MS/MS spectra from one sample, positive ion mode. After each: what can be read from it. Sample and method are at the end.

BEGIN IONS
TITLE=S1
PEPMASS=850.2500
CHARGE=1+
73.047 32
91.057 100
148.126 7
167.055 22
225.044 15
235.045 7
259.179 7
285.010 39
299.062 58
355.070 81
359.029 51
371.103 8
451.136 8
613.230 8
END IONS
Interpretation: Likely siloxane background ion. (p = 0.95). Eluted at 11.4 min.

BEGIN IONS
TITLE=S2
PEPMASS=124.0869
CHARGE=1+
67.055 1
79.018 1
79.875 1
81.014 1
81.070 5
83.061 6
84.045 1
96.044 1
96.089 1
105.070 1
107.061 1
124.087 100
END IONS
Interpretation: The ion is C6H10N3+. Eluted at 10.3 min.

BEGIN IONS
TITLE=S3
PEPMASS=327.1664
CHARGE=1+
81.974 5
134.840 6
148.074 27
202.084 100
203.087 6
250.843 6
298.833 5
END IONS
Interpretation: Tentative composition C17H24N2NaO3+. (p = 0.69). Eluted at 2.1 min.
Peaks: m/z 148.074 C7H11NNaO+ | m/z 202.084 C10H13NNaO2+

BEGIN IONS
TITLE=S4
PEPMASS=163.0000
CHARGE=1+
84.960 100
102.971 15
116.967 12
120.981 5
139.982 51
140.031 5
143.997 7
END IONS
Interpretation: Likely inorganic or metal-containing ion. (p = 0.80). Eluted at 15.1 min.

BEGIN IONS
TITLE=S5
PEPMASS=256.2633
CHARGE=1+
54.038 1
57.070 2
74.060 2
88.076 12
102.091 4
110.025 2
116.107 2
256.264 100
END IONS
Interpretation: [M+H]+ of C16H33NO; probably Palmitamide, CCCCCCCCCCCCCCCC(N)=O or a near isomer. Likely class: Fatty Acyls. (p = 0.83). Eluted at 10.8 min.
Chance of each structure for C16H33NO [M+H]+: Palmitamide, CCCCCCCCCCCCCCCC(N)=O: 0.83 | something else: 0.17
Peaks: m/z 57.070 C4H9+ | m/z 74.060 C3H8NO+ | m/z 88.076 C4H10NO+ | m/z 102.091 C5H12NO+ | m/z 116.107 C6H14NO+ | m/z 256.264 precursor

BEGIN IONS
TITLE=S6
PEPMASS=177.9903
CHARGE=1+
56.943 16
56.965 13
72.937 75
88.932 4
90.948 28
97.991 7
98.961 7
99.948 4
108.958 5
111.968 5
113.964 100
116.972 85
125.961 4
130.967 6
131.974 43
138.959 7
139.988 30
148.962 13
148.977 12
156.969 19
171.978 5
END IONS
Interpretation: Likely inorganic or metal-containing ion. (p = 0.65). Eluted at 6.2 min.

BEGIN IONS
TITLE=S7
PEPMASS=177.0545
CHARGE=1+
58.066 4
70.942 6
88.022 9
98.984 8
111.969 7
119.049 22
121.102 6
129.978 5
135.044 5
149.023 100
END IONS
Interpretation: The ion is C10H9O3+. A better scan would help confirm this. (p = 0.97). Eluted at 2.4 min.
Chance of each structure for C10H10O4 [M+H-H2O]+: Monoethyl phthalate, CCOC(=O)c1ccccc1C(=O)O: 0.40 | something else: 0.60
Peaks: m/z 119.049 C8H7O+ (loss of C2H2O2) | m/z 135.044 C8H7O2+ (loss of C2H2O) | m/z 149.023 C8H5O3+ (loss of C2H4)

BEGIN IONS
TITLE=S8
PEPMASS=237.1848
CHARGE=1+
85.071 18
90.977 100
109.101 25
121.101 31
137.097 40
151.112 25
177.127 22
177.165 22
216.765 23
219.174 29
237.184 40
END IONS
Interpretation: The ion is C15H25O2+. (p = 1.00). Eluted at 2.4 min.
Chance of each structure for C15H24O2 [M+H]+: Cyperolone, C=C(C)C1CCC2(C)CCC(O)C2(C(C)=O)C1: 0.09 | CC1(O)CCCC2(C)CC(=O)C3C(C12)C3(C)C: 0.05 | CC(=CCCC1(C)C2CC(=O)C(C)C1C2)CO: 0.04 | something else: 0.82
Peaks: m/z 109.101 C8H13+ | m/z 121.101 C9H13+ | m/z 137.097 C9H13O+ | m/z 151.112 C10H15O+ (loss of C5H10O) | m/z 177.127 C12H17O+ (loss of C3H8O) | m/z 177.165 C13H21+ (loss of C2H4O2) | m/z 219.174 C15H23O+ (loss of H2O) | m/z 237.184 precursor

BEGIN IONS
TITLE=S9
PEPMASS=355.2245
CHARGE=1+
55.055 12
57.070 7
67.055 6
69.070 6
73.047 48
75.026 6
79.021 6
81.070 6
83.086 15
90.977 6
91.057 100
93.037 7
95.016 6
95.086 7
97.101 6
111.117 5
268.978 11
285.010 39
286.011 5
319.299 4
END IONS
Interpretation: Tentative composition C16H36O6P+. This spectrum alone may not be enough to confirm it. Some main peaks are unassigned, so the spectrum may be mixed. Eluted at 2.6 min.

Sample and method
Mass spectrometer: Q Exactive
Sample: run type: blank
Study: ONR Primary - Rat - fecal
Tags: ONR, Stool, metabolomics, sleep, GNPS
Accession: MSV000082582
